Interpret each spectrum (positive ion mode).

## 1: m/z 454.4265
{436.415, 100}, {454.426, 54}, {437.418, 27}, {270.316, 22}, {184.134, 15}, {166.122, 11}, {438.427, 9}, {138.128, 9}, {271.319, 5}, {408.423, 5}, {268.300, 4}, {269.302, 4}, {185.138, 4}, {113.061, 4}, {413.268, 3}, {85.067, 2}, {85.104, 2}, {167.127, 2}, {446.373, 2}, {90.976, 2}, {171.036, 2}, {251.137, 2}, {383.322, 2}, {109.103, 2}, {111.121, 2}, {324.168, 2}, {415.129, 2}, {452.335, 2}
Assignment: Composition C28H56NO3+; not identified further. This scan alone may not settle the call. Elutes at 11.2 min.

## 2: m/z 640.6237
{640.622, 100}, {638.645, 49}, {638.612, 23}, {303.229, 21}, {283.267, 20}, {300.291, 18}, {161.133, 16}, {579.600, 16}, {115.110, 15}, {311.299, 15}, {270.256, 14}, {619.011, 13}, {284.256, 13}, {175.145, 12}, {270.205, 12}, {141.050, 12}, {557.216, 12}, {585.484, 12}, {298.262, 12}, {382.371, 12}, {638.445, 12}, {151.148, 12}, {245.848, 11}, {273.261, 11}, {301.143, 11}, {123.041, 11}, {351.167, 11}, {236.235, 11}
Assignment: Main product ions: 300.291 C18H38NO2+, 161.133 C12H17+. Ion formula probably C40H82NO4+. Elutes at 11.2 min.

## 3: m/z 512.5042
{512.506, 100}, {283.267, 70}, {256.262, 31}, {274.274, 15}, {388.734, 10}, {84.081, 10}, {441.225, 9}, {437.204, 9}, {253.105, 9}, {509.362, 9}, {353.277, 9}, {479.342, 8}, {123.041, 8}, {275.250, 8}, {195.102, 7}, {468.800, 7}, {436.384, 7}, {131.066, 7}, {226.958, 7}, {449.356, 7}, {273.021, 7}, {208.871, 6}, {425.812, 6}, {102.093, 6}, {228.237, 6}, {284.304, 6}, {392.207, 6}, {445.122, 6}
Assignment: Fragments: 274.274 C16H36NO2+, 256.262 C16H34NO+, 84.081 C5H10N+. Ion formula probably C32H66NO3+. Elutes at 11.2 min.

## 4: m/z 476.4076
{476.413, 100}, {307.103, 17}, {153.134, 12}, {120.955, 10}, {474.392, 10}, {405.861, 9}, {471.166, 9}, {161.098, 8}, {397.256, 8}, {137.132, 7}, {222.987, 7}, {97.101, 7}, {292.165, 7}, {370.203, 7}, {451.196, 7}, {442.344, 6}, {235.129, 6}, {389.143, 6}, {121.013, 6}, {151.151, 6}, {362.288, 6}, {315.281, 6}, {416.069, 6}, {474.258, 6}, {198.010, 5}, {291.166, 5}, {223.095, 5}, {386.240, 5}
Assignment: Fragments with one fitting formula: 137.132 C10H17+, 97.101 C7H13+. Elutes at 11.3 min.

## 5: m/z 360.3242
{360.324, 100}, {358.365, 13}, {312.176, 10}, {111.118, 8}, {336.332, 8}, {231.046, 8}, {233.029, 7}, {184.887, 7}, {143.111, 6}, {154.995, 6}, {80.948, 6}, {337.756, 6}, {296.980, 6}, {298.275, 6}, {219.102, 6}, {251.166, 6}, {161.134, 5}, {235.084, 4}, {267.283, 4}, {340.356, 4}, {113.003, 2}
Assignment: Composition C22H43NNaO+; not identified further. This ion alone may not settle the call. Elutes at 11.3 min.

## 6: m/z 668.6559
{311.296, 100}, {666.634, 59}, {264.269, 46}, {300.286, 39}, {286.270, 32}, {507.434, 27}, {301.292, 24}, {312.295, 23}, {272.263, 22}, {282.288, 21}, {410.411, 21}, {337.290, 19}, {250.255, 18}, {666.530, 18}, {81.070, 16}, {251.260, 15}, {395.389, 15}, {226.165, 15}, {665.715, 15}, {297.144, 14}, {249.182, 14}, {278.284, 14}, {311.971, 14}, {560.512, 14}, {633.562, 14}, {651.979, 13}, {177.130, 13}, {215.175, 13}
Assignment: Fragment formulas: 264.269 C18H34N+, 81.070 C6H9+. Ion formula probably C42H86NO4+. Elutes at 11.3 min.

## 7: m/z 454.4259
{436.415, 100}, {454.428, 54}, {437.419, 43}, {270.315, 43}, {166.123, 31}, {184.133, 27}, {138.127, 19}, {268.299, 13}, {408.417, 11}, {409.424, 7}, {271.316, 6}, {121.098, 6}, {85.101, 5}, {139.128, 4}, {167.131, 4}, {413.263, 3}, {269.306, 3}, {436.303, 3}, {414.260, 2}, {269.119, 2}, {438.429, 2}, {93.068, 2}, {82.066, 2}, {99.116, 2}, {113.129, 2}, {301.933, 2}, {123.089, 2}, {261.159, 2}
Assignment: Fragment formulas: 436.415 C28H54NO2+, 270.315 C18H40N+. [M+H]+ of C28H55NO3; a weak lead is 10-(octadecylamino)-10-oxodecanoic acid, CCCCCCCCCCCCCCCCCCNC(=O)CCCCCCCCC(=O)O or something close to it. Class: Fatty Acyls. Elutes at 11.3 min.
Chance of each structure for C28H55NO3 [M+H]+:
10-(octadecylamino)-10-oxodecanoic acid, CCCCCCCCCCCCCCCCCCNC(=O)CCCCCCCCC(=O)O: 0.65
not listed: 0.35

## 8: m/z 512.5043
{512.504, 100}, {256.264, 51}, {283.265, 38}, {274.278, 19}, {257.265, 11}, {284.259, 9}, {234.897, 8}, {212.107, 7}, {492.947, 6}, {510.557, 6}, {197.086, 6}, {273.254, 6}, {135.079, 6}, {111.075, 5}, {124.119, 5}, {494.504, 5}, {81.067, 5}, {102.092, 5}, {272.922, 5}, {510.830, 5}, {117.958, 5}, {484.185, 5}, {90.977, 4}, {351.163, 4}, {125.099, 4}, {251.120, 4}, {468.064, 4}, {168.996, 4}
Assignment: Fragments: 284.259 C17H34NO2+, 256.264 C16H34NO+, 102.092 C5H12NO+. Composition C32H66NO3+; not identified further. Elutes at 11.3 min.

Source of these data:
MS platform: maXis 4G
Method: maXis 4G LC-MS
Run type: blank
Dataset: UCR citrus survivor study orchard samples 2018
